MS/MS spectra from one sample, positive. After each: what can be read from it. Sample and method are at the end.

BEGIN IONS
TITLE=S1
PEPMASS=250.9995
59.0489 100 C3H7O+ (C3H7Cl2O3P lost)
81.0445 12
86.1203 13
98.9838 84
188.0659 13
END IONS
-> [M+H]+ of C6H13Cl2O4P; best candidate, uncertain: Bis-(1-chloro-2-propyl) phosphate, CC(CCl)OP(=O)(O)OC(C)CCl. The spectrum may be mixed. Elutes at 694 s. CE 35.
Chance of each structure for C6H13Cl2O4P [M+H]+: Bis-(1-chloro-2-propyl) phosphate, CC(CCl)OP(=O)(O)OC(C)CCl 0.69; other 0.31

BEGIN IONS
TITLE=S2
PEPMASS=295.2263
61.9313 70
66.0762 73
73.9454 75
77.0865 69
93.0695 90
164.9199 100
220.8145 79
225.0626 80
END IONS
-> Ion formula probably C18H31O3+. This scan alone may not settle the call. Some main peaks are unassigned, so the spectrum may be mixed. Elutes at 693 s. CE 35.

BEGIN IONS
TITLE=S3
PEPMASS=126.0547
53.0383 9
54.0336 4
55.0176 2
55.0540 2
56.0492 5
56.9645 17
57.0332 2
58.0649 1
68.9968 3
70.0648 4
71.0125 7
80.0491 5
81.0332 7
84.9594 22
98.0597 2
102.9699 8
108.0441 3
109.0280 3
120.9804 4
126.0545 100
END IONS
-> Likely formula C6H7NO2 ([M+H]+, ion C6H8NO2+). Elutes at 695 s. CE 35.

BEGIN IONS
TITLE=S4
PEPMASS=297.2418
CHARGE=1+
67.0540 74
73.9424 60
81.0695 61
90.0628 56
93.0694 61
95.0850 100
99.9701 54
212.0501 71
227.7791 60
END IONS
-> Ion formula probably C18H33O3+. Some main peaks are unassigned, so the spectrum may be mixed. Elutes at 695 s. CE 35.

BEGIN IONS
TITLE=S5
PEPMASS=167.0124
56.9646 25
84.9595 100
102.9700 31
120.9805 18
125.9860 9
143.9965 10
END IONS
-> Reads as calcium adduct ion (CaC5H7N2O2+). Elutes at 694 s. CE 35.

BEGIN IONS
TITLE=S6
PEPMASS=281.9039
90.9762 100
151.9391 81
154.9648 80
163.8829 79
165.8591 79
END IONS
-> Reads as inorganic or metal-containing ion. Elutes at 695 s. CE 35.

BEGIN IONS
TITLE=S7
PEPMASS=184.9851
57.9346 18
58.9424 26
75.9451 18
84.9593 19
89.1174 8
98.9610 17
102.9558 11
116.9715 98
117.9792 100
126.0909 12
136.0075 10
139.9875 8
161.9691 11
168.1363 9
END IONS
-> Reads as inorganic or metal-containing ion. Elutes at 697 s. CE 35.

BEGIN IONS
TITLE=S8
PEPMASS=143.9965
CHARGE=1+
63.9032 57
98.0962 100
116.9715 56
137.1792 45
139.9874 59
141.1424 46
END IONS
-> Reads as inorganic or metal-containing ion. This scan alone may not settle the call. Elutes at 696 s. CE 35.

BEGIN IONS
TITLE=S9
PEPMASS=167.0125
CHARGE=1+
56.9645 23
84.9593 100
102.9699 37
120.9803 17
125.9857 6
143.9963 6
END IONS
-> Reads as calcium adduct ion (CaC5H7N2O2+). Elutes at 697 s. CE 35.

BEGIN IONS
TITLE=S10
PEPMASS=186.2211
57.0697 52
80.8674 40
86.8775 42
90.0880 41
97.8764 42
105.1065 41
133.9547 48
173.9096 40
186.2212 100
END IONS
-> Ion formula probably C12H28N+. Some main peaks are unassigned, so the spectrum may be mixed. Elutes at 695 s. CE 35.

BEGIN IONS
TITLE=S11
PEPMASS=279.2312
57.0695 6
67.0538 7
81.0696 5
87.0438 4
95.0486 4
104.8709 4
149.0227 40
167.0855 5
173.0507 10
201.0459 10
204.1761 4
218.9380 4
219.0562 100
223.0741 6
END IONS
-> Composition C18H31O2+; not identified further. Another ion of the same compound would help confirm this. The spectrum may be mixed. Elutes at 696 s. CE 35.

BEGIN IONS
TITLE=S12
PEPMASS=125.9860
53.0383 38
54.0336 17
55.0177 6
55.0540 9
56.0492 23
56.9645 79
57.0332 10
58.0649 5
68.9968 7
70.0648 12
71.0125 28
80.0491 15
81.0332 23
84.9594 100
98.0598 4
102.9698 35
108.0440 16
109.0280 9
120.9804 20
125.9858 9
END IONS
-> No confident formula. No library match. The spectrum may be mixed. Elutes at 697 s. CE 35.

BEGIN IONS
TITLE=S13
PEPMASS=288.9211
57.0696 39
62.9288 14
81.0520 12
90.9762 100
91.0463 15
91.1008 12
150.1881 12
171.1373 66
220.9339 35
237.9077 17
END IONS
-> No confident formula. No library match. Elutes at 694 s. CE 35.

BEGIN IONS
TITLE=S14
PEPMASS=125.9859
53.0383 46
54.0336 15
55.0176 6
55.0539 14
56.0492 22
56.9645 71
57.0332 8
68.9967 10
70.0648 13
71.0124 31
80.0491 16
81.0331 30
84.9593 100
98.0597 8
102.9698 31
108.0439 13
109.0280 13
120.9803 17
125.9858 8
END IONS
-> No confident formula. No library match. The spectrum may be mixed. Elutes at 694 s. CE 35.

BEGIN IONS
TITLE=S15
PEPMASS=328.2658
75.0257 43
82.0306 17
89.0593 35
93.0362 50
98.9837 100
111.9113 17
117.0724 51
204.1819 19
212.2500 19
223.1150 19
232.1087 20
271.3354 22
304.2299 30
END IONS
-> Ion formula probably C19H38NOS+. Another ion of the same compound would help confirm this. Some main peaks are unassigned, so the spectrum may be mixed. The spectrum may be mixed. Elutes at 695 s. CE 35.

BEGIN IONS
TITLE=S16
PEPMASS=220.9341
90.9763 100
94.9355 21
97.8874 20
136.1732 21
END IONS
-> Reads as inorganic or metal-containing ion. Elutes at 696 s. CE 35.

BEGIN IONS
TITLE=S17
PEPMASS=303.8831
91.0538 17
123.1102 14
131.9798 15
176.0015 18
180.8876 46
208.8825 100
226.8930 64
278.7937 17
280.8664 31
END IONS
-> Reads as inorganic or metal-containing ion. Elutes at 696 s. CE 35.

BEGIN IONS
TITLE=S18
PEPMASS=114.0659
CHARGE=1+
55.0419 31
57.8914 28
84.0550 32 C3H6N3+ (CH2O lost)
114.0658 100 C4H8N3O+ (precursor)
END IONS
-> Likely formula C4H7N3O ([M+H]+, ion C4H8N3O+). The spectrum may be mixed. Elutes at 696 s. CE 35.
Chance of each structure for C4H7N3O [M+H]+: (4-methyltriazol-1-yl)methanol, Cc1cn(CO)nn1 0.06; (5-aminopyrazol-1-yl)methanol, Nc1ccnn1CO 0.04; 4-methyl-1,5-dihydro-1,2,4-triazole-5-carbaldehyde, CN1C=NNC1C=O 0.04; other 0.86

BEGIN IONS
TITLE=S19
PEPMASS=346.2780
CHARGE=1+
63.9712 15
75.0258 49 C3H7S+
86.8623 14
93.0362 100 C3H9OS+
107.0456 13
117.0725 39 C6H13S+
133.0592 13
156.0788 13
185.1030 15
253.7387 13
304.2295 98 C16H34NO2S+ (C3H6 lost)
337.6953 13
END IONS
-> Ion formula probably C19H40NO2S+. This scan alone may not settle the call. Elutes at 696 s. CE 35.

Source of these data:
Organism: Homo sapiens
Mass spectrometer: Obitrap ID-X Tribrid
Sample metadata: clinical group: deceased body donor; method: HILIC, positive ESI, metabolomics; decomposition stage: Fresh; material: tibial bone; time: 2-10 days (fresh, pre-placement)
Data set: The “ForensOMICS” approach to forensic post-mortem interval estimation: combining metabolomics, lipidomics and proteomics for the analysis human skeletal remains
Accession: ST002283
